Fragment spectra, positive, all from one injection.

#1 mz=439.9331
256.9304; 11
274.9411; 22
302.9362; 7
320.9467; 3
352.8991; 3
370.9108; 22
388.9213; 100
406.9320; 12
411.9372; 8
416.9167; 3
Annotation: Reads as inorganic or metal-containing ion. (p = 0.80). RT 1.7 min.

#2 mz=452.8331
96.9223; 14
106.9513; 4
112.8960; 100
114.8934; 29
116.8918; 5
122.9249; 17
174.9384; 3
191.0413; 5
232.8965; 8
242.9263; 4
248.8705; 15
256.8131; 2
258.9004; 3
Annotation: Reads as inorganic or metal-containing ion. (p = 0.80). RT 1.8 min.

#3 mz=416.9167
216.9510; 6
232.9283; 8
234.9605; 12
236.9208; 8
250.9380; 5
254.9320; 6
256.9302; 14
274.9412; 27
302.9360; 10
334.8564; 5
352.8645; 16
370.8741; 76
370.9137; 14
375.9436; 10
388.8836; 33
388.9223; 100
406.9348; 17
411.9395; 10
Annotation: Reads as inorganic or metal-containing ion. (p = 0.80). RT 1.8 min.

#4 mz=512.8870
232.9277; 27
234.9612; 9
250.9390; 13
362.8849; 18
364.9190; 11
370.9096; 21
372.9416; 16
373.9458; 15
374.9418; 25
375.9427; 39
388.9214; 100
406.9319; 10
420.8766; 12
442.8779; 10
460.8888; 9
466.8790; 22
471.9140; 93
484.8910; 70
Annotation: Reads as inorganic or metal-containing ion. (p = 0.80). RT 1.7 min.

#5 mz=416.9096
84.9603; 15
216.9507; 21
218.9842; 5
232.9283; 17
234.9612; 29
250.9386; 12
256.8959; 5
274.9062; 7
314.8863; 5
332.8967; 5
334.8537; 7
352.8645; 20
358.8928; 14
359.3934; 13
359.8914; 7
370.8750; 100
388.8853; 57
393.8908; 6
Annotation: Reads as inorganic or metal-containing ion. (p = 0.80). RT 1.8 min.

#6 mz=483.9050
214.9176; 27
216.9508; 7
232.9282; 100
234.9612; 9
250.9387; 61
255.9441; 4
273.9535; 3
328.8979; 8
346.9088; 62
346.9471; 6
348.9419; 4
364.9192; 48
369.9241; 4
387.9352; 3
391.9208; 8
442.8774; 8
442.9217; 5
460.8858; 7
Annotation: Reads as inorganic or metal-containing ion. (p = 0.80). RT 1.7 min.

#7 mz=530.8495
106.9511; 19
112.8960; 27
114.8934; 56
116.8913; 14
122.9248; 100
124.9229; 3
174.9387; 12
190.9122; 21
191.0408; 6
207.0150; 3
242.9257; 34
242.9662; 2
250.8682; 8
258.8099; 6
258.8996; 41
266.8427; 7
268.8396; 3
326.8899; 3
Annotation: Reads as inorganic or metal-containing ion. (p = 0.80). RT 1.8 min.

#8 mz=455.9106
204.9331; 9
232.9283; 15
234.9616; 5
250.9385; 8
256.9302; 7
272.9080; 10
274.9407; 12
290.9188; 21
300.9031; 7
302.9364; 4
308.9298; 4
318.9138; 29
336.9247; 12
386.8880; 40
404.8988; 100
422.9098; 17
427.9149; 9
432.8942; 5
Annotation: Reads as inorganic or metal-containing ion. (p = 0.80). RT 1.8 min.

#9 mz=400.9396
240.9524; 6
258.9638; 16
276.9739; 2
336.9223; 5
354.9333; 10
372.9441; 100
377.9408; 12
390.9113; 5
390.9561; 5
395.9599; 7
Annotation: Reads as inorganic or metal-containing ion. (p = 0.80). RT 1.7 min.

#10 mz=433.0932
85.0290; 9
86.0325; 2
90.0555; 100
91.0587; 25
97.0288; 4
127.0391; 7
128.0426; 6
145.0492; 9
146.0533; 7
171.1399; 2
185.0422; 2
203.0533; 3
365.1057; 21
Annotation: Fragments with one fitting formula: 127.0391 C6H7O3+, 90.0555 C3H8NO2+, 85.0290 C4H5O2+. No formula scored well. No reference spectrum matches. RT 1.9 min.

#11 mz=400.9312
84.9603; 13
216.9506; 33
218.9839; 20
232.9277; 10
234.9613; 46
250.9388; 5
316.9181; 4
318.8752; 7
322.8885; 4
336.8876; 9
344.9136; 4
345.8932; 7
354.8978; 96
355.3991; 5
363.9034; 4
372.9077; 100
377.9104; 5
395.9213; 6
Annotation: Reads as inorganic or metal-containing ion. (p = 0.80). RT 1.8 min.

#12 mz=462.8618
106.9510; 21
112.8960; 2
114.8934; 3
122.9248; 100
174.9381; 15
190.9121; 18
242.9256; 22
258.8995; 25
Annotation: Reads as inorganic or metal-containing ion. (p = 0.80). RT 1.8 min.

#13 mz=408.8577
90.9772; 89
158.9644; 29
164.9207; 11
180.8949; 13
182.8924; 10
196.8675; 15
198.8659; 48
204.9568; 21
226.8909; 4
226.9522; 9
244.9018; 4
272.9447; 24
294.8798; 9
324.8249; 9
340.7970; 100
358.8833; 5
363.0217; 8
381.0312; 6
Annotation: Reads as inorganic or metal-containing ion. (p = 0.80). RT 1.8 min.

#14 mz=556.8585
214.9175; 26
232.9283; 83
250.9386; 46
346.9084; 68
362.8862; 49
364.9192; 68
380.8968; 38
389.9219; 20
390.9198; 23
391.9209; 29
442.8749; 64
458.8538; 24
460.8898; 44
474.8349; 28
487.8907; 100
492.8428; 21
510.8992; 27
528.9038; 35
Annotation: Reads as inorganic or metal-containing ion. (p = 0.80). RT 1.8 min.

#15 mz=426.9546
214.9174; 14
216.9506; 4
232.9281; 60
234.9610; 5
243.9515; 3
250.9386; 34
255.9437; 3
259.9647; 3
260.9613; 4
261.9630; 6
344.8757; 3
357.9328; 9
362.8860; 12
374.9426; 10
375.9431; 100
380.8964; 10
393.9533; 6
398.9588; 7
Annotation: Reads as inorganic or metal-containing ion. (p = 0.80). RT 1.8 min.

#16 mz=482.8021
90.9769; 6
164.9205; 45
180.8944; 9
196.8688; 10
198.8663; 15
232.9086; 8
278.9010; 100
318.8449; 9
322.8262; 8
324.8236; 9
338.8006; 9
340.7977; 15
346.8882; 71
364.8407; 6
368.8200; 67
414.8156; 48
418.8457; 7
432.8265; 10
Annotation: Reads as inorganic or metal-containing ion. (p = 0.80). RT 1.8 min.

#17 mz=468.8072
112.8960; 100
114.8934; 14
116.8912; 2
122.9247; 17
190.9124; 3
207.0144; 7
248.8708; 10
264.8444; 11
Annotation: Reads as inorganic or metal-containing ion. (p = 0.80). RT 1.8 min.

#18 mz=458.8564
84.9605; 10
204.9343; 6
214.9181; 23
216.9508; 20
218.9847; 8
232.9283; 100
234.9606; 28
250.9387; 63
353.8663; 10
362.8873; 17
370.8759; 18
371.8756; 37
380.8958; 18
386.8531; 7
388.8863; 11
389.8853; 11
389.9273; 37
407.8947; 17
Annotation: Reads as inorganic or metal-containing ion. (p = 0.80). RT 1.8 min.

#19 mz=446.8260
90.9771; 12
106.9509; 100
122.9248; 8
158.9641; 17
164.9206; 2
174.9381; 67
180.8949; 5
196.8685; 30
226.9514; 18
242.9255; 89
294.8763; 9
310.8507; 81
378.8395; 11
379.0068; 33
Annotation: Reads as inorganic or metal-containing ion. (p = 0.80). RT 1.8 min.

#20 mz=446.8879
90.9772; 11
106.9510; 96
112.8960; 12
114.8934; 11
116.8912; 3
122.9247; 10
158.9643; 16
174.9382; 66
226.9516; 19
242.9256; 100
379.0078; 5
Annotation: Reads as inorganic or metal-containing ion. (p = 0.80). RT 1.8 min.

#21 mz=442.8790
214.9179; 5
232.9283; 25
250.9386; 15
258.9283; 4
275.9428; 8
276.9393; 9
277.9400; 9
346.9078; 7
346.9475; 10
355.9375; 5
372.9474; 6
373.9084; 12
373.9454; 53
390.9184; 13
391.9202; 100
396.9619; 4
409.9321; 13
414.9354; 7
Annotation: Reads as inorganic or metal-containing ion. (p = 0.80). RT 1.7 min.

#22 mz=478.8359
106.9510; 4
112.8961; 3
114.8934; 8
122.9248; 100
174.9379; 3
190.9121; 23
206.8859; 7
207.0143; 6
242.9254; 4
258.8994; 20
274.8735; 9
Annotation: Reads as inorganic or metal-containing ion. (p = 0.80). RT 1.8 min.

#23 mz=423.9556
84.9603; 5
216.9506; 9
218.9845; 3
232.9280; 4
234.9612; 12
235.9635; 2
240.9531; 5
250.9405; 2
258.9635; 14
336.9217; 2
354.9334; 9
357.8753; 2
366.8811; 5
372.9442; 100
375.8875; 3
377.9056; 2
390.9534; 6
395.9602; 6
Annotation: Reads as inorganic or metal-containing ion. (p = 0.80). RT 1.8 min.

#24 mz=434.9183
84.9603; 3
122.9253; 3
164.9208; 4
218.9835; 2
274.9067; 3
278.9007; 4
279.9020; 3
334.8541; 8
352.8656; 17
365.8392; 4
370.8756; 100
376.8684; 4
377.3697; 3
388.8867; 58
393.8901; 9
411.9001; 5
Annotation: Reads as inorganic or metal-containing ion. (p = 0.80). RT 1.8 min.

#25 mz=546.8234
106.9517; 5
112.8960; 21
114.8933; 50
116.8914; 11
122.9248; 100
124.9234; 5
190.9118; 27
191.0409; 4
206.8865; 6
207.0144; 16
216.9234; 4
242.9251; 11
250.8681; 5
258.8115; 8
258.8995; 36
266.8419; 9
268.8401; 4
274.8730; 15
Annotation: Reads as inorganic or metal-containing ion. (p = 0.80). RT 1.8 min.

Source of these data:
Species named by the depositors: Viridiplantae
Mass spectrometer: Orbitrap Fusion
Setting: botanical garden, adult live plants
Data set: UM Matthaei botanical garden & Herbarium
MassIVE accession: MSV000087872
